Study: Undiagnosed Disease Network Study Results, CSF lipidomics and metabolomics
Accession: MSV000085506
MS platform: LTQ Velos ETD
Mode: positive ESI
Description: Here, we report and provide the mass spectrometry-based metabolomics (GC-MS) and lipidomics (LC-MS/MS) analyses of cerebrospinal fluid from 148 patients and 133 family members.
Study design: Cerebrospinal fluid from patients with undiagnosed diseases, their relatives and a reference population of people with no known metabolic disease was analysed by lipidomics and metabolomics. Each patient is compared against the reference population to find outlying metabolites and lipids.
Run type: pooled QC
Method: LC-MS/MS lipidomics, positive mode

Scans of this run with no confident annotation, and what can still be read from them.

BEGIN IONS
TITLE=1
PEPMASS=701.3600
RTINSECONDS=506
401.210 100 C20H34O6P+
245.095 21 C11H18O4P+
241.064 13 C11H14O4P+
701.360 8 C35H59O10P2+ (precursor)
189.032 5 C7H10O4P+
371.200 4
301.158 3
345.148 2
315.137 2
297.126 1
END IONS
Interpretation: Ion formula probably C35H59O10P2+.

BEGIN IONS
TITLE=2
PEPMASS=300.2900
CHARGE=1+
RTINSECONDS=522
283.264 100 C18H35O2+ loss of NH3
300.291 58 C18H38NO2+ (precursor)
282.281 34 C18H36NO+ loss of H2O
95.086 16 C7H11+
109.102 11 C8H13+
239.238 9 C16H31O+ loss of C2H7NO
284.268 8
123.117 7 C9H15+
97.101 5 C7H13+
137.133 4
111.117 2
221.227 2
151.149 1
125.133 1
165.164 1
END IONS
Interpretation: Likely Palmitoylethanolamide, CCCCCCCCCCCCCCCC(=O)NCCO or a close isomer (C18H37NO2, [M+H]+). Class: Organonitrogen compounds.
Structure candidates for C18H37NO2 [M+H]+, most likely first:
- Palmitoylethanolamide, CCCCCCCCCCCCCCCC(=O)NCCO: 0.74
- 2-aminoethyl hexadecanoate, CCCCCCCCCCCCCCCC(=O)OCCN: 0.04
- something else: 0.22

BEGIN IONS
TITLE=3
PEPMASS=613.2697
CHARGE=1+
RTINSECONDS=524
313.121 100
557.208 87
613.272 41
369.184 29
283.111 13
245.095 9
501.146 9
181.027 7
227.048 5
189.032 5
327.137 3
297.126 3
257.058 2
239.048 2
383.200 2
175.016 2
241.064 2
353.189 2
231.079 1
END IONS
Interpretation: Losses from the precursor: C4H8 to 557.208. Candidate ion formulas, none certain: C30H47O9P2+ (score 0.25, explains 100%).

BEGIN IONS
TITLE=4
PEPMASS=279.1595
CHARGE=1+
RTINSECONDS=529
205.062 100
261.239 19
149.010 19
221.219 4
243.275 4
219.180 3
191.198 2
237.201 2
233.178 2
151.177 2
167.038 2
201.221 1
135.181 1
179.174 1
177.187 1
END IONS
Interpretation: Composition C16H23O4+; not identified further. This scan alone may not settle the call. Some main peaks are unassigned, so the spectrum may be mixed.

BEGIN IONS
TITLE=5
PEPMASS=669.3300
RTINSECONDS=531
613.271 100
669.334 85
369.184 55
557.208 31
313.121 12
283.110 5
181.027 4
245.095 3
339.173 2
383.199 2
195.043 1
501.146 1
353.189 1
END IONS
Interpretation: Candidate ion formulas, none certain: C41H46N2NaO5+ (score 0.36, explains 97%).

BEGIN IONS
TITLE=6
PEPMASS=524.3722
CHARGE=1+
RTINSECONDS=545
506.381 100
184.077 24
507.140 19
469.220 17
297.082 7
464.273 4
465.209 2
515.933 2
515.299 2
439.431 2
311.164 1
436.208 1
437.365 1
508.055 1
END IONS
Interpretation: Composition C26H55NO7P+; not identified further. Some main peaks are unassigned, so the spectrum may be mixed.

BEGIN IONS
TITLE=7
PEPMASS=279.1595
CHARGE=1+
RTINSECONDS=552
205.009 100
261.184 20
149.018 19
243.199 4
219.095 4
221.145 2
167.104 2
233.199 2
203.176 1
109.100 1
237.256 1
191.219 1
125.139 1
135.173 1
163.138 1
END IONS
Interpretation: Composition C16H23O4+; not identified further. This scan alone may not settle the call. Some main peaks are unassigned, so the spectrum may be mixed.

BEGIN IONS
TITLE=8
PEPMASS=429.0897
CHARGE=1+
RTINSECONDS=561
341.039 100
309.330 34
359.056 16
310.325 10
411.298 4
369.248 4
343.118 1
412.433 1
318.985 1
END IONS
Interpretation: Reads as siloxane background ion. This scan alone may not settle the call.

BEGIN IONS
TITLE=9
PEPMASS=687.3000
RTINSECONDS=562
631.274 100 C31H44NaO12+ loss of C3H4O
630.515 9
575.130 5
669.423 3
387.092 3
627.300 2
670.490 2
629.357 2
632.208 1
END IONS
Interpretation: Ion formula probably C34H48NaO13+.

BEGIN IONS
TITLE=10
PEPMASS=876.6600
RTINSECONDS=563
133.086 100 C6H13O3+
177.113 39 C8H17O4+
117.091 15 C6H13O2+
131.071 8 C6H11O3+
97.101 8 C7H13+
111.117 7 C8H15+
221.139 6 C10H21O5+
313.311 6 C20H41O2+
175.097 4
125.133 3
161.117 2
135.103 2
265.165 2
269.285 2
357.335 2
141.164 2
342.075 2
859.634 2
610.339 1
571.960 1
113.132 1
102.096 1
END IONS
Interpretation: Ion C44H94NO15+, likely [M+NH4]+ of C44H90O15; structure open. Class: Organooxygen compounds.
Structure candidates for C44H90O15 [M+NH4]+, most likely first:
- CCCCCCCCCCCCCCCCOCCOCCOCCOCCOCCOCCOCCOCCOCCOCCOCCOCCOCCOCCO: 0.48
- something else: 0.52

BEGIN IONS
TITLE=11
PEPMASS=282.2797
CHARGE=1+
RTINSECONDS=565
282.280 100 C18H36NO+ (precursor)
247.243 32 C18H31+ loss of H2O + NH3
265.254 30 C18H33O+ loss of NH3
97.101 11 C7H13+
114.092 10 C6H12NO+
135.117 10 C10H15+
149.133 9 C11H17+
111.117 9 C8H15+
128.108 8 C7H14NO+
95.086 7 C7H11+
163.149 6
121.102 6 C9H13+
109.102 6 C8H13+
142.123 6 C8H16NO+
100.076 6 C5H10NO+
156.139 5 C9H18NO+
139.112 4 C9H15O+
177.165 4
125.097 4 C8H13O+
123.117 4 C9H15+
111.081 4 C7H11O+
191.180 4
END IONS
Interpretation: A weak lead: FA 18:1 amide, C18H35NO, [M+H]+.

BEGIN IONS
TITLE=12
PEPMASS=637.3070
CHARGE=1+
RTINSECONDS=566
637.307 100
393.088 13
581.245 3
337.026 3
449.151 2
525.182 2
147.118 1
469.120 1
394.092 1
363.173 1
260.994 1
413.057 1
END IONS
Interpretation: Losses from the precursor: C4H8 to 581.245. By mass alone: 147.118 C11H15+.

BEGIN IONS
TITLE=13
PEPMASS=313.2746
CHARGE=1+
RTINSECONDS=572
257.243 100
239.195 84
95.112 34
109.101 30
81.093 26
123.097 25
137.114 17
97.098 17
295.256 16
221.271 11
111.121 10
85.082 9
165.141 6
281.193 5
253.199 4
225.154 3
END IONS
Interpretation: Ion formula probably C19H37O3+. This scan alone may not settle the call.

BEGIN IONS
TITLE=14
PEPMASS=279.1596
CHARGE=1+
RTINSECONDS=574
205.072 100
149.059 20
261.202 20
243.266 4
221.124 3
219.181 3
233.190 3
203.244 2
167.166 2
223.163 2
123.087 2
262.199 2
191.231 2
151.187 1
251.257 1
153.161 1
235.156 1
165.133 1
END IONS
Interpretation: Composition C16H23O4+; not identified further. This scan alone may not settle the call. Some main peaks are unassigned, so the spectrum may be mixed.

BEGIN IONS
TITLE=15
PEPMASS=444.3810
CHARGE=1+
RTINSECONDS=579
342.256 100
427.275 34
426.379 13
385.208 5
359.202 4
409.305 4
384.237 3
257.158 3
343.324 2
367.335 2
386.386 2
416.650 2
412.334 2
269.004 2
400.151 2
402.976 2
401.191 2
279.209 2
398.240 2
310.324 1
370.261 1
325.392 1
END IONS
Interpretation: Ion formula probably C24H50N3O4+. This scan alone may not settle the call. Some main peaks are unassigned, so the spectrum may be mixed.
